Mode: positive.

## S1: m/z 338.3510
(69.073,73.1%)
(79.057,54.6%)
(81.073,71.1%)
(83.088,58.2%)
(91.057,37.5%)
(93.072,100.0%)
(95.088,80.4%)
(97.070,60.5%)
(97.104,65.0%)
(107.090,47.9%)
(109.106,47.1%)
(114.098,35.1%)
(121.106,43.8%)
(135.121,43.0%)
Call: No annotation. Eluted at 648 s.

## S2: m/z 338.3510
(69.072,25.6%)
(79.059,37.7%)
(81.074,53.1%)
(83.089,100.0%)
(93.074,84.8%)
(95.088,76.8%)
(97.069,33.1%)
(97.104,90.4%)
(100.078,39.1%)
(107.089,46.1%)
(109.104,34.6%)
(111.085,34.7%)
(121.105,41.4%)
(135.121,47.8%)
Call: Unassigned. Eluted at 661 s.

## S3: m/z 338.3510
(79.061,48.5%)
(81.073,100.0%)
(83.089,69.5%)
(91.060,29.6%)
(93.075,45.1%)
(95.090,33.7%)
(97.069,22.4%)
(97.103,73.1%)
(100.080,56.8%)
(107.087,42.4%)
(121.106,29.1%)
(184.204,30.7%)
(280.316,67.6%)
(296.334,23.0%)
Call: Unassigned. Eluted at 646 s.

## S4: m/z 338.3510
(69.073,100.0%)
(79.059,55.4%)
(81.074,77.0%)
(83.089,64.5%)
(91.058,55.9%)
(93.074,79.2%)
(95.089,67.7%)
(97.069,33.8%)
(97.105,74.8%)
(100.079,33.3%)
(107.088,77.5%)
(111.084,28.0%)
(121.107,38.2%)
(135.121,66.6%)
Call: Unknown. Eluted at 662 s.

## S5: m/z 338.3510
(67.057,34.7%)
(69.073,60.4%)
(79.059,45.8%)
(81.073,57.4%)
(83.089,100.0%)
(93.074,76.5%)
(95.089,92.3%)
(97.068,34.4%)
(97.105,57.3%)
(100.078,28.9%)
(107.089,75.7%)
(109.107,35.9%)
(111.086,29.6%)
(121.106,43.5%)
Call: Unassigned. Eluted at 651 s.

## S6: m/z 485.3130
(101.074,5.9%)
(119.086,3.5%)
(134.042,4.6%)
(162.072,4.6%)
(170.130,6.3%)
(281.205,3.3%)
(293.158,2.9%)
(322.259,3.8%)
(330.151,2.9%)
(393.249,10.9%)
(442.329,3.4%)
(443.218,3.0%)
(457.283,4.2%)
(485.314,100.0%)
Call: Fragments with one fitting formula: 119.086 C9H11+. Eluted at 649 s.

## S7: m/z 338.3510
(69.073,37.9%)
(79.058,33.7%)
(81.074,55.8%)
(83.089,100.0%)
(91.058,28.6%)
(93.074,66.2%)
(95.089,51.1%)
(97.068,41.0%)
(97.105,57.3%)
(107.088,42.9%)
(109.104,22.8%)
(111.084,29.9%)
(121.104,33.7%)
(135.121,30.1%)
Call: Unassigned. Eluted at 660 s.

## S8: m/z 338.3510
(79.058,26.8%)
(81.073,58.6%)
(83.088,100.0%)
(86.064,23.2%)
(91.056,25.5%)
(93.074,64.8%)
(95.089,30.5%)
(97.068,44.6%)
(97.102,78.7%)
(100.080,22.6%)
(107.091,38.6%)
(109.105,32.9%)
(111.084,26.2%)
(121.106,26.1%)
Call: Fragments with one fitting formula: 97.102 C7H13+. Eluted at 647 s.

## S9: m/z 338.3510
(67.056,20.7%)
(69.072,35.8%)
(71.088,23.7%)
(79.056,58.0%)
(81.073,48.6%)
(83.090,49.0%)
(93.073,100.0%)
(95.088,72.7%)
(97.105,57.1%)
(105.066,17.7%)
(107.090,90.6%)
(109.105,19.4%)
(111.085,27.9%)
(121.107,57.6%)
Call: Fragments with one fitting formula: 105.066 C3H9N2O2+. Eluted at 646 s.

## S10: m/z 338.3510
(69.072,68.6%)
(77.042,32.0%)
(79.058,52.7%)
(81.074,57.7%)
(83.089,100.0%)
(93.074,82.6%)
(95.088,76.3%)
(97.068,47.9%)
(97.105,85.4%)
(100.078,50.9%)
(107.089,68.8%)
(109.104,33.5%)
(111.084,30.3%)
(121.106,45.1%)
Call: Unassigned. Eluted at 652 s.

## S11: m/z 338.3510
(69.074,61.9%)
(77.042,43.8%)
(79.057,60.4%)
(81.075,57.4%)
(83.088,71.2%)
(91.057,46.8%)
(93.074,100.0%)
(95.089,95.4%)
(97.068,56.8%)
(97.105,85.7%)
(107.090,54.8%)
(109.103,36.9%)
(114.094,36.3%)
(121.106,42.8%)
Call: Not annotated. Eluted at 649 s.

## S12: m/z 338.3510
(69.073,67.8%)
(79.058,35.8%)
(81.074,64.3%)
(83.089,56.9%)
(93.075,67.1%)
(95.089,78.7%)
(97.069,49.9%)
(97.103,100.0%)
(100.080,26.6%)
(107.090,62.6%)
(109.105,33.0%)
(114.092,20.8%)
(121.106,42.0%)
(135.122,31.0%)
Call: Fragments with one fitting formula: 114.092 C6H12NO+. Eluted at 650 s.

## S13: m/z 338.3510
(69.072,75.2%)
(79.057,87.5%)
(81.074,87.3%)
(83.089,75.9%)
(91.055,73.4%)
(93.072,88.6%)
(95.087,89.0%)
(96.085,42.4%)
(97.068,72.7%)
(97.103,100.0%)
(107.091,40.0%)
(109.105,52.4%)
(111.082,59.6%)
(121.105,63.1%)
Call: Fragments with one fitting formula: 111.082 C7H11O+, 91.055 C7H7+. Eluted at 664 s.

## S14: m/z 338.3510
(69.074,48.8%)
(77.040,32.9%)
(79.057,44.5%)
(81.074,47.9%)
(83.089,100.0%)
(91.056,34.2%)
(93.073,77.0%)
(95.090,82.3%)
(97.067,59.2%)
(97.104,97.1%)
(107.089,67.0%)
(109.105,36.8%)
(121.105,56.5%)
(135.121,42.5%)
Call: Unknown. Eluted at 655 s.

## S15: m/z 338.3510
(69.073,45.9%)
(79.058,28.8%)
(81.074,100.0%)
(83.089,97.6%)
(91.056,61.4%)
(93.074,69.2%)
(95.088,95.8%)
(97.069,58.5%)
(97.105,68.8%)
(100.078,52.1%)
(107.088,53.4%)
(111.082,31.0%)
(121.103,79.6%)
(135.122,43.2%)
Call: No annotation. Eluted at 661 s.

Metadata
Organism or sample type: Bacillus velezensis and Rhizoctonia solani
Mass spectrometer: Xevo G2 Q-Tof
Preparation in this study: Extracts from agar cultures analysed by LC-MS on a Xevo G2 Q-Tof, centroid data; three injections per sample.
Setting: interaction zone
Treatment: co-culture with R. solani
Dataset: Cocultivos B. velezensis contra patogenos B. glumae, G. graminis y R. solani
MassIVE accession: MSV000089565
